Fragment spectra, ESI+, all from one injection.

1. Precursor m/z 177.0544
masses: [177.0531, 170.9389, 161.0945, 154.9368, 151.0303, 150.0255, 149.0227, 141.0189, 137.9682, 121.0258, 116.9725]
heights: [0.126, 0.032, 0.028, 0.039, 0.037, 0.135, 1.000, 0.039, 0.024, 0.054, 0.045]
ann: ["precursor", null, null, null, null, null, "C8H5O3+ (loss of C2H4)", null, null, null, null]
Annotation?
Ion formula C10H9O3+; adduct and structure open. This scan alone may not settle the call. Eluted at 314 s.
Ranked candidates for C10H10O4 [M+H-H2O]+: Monoethyl phthalate, CCOC(=O)c1ccccc1C(=O)O: 32%; something else: 68%

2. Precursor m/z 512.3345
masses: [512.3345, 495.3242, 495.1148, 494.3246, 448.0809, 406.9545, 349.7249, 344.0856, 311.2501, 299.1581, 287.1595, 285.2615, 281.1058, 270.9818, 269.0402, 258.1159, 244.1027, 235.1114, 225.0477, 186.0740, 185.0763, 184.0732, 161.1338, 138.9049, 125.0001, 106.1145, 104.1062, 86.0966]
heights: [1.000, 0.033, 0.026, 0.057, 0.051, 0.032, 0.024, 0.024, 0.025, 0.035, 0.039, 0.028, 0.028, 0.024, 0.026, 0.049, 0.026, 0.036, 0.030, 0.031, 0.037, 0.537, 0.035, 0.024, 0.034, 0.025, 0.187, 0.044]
ann: ["precursor", null, null, "C24H49NO7P+ (loss of H2O)", null, null, null, null, null, null, null, null, null, null, null, null, null, "C17H15O+", null, null, null, "C5H15NO4P+", null, null, "C2H6O4P+", null, "C5H14NO+", "C5H12N+"]
Best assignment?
Ion C24H51NO8P+, likely [M+H]+ of C24H50NO8P; structure open. Eluted at 314 s.

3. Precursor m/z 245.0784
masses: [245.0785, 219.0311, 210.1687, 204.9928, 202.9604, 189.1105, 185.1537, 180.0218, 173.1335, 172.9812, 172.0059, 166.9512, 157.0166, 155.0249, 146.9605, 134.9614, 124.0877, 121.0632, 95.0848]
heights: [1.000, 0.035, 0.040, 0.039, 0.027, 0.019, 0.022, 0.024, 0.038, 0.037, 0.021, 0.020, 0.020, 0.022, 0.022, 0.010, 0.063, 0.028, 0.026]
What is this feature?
Ion formula C12H14NaO4+; adduct and structure open. Another ion of the same compound would help confirm this. Eluted at 315 s.

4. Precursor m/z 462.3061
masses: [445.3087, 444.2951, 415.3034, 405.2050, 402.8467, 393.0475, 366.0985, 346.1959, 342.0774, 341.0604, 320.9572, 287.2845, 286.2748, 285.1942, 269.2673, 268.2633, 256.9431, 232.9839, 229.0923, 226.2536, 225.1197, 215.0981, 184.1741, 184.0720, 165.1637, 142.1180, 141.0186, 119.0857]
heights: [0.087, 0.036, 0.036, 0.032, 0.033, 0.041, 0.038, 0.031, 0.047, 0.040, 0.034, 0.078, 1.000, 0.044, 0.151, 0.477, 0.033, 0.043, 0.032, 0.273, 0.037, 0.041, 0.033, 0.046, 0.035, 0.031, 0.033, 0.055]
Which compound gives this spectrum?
Formula candidates: C23H44NO8+, score 0.81. Top candidate: [M+H]+ of C23H43NO8. Under C23H44NO8+: assigned ions: 286.2748 C17H36NO2+, 268.2633 C17H34NO+, 226.2536 C15H32N+, 119.0857 C9H11+. Mass differences fit C6H8O6 to 286.2748. Eluted at 318 s.

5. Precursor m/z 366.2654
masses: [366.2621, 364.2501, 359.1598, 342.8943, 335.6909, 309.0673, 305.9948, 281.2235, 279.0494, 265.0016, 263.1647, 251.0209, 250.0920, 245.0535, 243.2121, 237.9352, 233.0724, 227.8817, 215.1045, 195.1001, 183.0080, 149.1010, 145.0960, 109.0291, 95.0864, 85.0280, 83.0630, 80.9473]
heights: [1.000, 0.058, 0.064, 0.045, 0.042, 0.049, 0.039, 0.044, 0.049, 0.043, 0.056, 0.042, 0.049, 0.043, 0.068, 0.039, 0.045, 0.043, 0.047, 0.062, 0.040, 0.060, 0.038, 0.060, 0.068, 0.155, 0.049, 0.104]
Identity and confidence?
Ion formula probably C21H36NO4+. This scan alone may not settle the call. Eluted at 321 s.

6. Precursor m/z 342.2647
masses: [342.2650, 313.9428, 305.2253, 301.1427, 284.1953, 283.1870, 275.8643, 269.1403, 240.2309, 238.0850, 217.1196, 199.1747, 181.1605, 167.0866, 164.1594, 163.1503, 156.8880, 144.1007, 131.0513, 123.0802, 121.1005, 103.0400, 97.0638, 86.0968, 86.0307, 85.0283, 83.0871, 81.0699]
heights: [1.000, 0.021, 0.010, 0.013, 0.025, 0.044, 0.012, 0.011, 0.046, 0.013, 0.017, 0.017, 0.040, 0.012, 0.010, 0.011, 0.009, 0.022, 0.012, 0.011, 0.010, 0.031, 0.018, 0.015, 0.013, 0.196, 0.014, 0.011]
ann: ["precursor", null, null, null, null, null, null, null, null, null, null, null, null, null, null, null, null, "C7H14NO2+ (loss of C12H22O2)", null, "C8H11O+", "C9H13+", null, "C6H9O+", "C5H12N+", null, "C4H5O2+", null, "C6H9+"]
Annotation?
Ion formula C19H36NO4+; adduct and structure open. This scan alone may not settle the call. Eluted at 322 s.

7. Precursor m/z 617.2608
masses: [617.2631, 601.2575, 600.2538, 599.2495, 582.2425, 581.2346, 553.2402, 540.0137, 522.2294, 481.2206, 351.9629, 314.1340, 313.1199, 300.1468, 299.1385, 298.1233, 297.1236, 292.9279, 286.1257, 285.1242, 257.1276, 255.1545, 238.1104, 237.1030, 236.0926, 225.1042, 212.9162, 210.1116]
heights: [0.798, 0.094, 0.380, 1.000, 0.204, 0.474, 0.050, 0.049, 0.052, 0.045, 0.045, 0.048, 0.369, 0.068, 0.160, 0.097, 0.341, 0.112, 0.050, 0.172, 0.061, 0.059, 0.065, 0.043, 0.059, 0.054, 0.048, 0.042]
ann: ["precursor", null, null, "C33H35N4O7+ (loss of H2O)", null, null, null, null, null, "C28H33O7+ (loss of C5H4N4O)", null, "C13H20N3O6+", "C20H15N3O+•", null, "C17H19N2O3+", null, "C17H17N2O3+", null, null, null, "C15H17N2O2+", "C9H23N2O6+", null, null, null, null, null, "C11H16NO3+"]
Which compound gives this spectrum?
Ion formula probably C33H37N4O8+. This scan alone may not settle the call. Eluted at 324 s.

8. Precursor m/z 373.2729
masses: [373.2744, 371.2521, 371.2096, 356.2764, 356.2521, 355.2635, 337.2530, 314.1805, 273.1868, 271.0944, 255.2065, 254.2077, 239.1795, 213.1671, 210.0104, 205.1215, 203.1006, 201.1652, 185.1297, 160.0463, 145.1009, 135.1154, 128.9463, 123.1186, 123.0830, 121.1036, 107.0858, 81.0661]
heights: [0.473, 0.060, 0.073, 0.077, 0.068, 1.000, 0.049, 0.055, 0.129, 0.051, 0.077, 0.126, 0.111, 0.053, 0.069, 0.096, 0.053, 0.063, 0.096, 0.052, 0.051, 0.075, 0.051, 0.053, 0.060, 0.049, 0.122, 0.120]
ann: ["precursor", null, null, null, null, "C24H35O2+ (loss of H2O)", "C24H33O+ (loss of 2 H2O)", null, null, null, null, null, "C18H23+ (loss of C6H14O3)", null, null, "C13H17O2+ (loss of C11H20O)", null, null, null, null, "C11H13+", null, null, null, null, null, "C8H11+", null]
Which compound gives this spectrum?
Ion formula probably C24H37O3+. Likely class: Steroids and steroid derivatives. Eluted at 324 s.

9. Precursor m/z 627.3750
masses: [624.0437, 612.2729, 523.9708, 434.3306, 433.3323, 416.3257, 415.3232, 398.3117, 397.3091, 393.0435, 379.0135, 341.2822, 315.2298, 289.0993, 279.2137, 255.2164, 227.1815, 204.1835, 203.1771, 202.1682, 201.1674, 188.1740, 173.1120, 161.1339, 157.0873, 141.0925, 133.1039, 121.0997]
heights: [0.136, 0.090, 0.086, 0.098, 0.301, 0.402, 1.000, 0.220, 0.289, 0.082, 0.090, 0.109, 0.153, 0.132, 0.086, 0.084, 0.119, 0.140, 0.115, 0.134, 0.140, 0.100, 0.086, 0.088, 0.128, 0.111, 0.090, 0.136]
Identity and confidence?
Ion formula probably C33H55O11+. This scan alone may not settle the call. Eluted at 324 s.

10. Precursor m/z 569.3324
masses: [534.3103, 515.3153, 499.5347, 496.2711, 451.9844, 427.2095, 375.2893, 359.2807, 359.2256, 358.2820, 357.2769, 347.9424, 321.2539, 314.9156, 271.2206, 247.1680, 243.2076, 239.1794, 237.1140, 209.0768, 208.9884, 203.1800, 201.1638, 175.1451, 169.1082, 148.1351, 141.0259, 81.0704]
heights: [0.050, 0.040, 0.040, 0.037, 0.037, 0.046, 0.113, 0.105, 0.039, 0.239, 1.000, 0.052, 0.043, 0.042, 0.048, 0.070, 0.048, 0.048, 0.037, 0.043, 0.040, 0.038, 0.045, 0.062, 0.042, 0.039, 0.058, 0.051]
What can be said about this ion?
Ion formula C30H49O10+; adduct and structure open. Eluted at 325 s.

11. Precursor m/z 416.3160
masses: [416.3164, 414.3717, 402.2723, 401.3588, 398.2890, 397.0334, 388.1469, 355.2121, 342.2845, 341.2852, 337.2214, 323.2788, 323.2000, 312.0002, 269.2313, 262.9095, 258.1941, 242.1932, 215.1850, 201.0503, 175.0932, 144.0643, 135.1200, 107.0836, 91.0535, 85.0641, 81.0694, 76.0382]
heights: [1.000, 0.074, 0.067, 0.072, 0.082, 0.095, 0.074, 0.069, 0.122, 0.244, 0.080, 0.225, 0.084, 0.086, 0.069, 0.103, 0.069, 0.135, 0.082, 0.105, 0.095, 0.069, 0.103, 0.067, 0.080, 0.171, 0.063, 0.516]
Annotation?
Ion formula probably C26H42NO3+. Eluted at 327 s.

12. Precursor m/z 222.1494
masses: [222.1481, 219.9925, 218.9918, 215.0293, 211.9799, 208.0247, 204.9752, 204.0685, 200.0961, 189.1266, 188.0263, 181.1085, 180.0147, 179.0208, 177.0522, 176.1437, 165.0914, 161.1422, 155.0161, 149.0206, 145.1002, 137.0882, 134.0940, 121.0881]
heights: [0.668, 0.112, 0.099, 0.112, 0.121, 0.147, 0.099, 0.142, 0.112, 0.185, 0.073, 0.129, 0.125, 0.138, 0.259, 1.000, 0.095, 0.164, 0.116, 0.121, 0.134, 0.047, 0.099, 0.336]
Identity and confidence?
Ion formula probably C13H20NO2+. Eluted at 327 s.

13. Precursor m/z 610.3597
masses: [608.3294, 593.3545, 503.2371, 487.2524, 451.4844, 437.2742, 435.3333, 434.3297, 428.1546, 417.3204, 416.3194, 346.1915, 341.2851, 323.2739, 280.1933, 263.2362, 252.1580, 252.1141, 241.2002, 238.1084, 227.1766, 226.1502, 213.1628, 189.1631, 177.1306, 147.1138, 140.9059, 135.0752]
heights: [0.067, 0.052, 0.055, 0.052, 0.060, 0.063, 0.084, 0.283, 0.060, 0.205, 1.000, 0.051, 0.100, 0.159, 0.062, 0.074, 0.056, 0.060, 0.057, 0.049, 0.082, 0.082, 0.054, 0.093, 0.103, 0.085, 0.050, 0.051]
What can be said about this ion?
Ion formula probably C32H52NO10+. Eluted at 328 s.

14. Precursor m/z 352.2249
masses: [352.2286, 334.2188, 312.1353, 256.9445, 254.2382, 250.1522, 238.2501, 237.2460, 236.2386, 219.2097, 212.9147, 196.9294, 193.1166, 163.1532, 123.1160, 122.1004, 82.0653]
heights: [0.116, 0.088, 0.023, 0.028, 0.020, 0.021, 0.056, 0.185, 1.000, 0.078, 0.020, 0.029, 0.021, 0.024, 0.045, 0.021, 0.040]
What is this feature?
Ion formula C16H35NO5P+; adduct and structure open. This scan alone may not settle the call. Much of the strong signal is not assigned to this ion. Eluted at 330 s.

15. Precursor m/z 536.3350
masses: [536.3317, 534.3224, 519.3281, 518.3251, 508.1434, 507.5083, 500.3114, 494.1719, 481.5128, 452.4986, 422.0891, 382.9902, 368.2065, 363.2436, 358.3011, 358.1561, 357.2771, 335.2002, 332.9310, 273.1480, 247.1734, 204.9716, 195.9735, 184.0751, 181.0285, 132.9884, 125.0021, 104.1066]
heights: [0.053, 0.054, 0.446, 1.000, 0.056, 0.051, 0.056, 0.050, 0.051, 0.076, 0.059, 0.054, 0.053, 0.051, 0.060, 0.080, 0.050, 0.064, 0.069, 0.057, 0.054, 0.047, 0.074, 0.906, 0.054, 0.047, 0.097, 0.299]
ann: ["precursor", null, null, "C26H49NO7P+ (loss of H2O)", null, null, "C26H47NO6P+ (loss of 2 H2O)", null, null, null, null, null, null, null, null, null, "C24H37O2+ (loss of C2H14NO6P)", null, null, "C17H21O3+", null, null, null, "C12H10NO+", null, null, null, "C5H14NO+"]
Identity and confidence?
Ion formula C26H51NO8P+; adduct and structure open. Likely class: Glycerophospholipids. This scan alone may not settle the call. Eluted at 330 s.

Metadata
Organism: Homo sapiens
Acquired on: maXis 4G
Preparation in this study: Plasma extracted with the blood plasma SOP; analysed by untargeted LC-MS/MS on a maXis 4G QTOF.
Sample metadata: material: blood plasma; clinical group: liver cirrhosis
Dataset: Nobel twin study blood plasma
Repository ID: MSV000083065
